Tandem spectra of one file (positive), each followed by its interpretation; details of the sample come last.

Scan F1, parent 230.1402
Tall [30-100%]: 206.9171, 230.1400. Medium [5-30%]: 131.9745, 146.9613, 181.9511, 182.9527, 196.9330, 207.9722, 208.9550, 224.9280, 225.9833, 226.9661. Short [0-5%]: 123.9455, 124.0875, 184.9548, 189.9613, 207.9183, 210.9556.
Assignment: Ion formula probably C12H16N5+. The call may need more than this one scan. Retention 12.9 min.

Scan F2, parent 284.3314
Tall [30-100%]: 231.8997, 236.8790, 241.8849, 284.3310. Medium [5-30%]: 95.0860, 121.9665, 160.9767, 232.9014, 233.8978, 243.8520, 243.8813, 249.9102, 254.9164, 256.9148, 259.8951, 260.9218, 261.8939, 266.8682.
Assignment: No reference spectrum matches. No confident formula. Retention 13.1 min.

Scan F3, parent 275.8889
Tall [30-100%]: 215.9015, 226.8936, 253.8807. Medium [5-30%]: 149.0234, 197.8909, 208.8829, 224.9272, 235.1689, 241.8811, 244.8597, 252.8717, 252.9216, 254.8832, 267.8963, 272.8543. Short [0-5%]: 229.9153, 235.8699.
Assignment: Likely inorganic or metal-containing ion. Retention 14.5 min.

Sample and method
Source: Mus musculus
MS platform: Q Exactive Plus
Run details: strain: Neuro-2a; material: cells; treatment: imidacloprid
Study: Integrated non-targeted lipidomics and metabolomics analyses for fluctuations of neonicotinoids imidacloprid and acetamiprid on Neuro-2a cells
MassIVE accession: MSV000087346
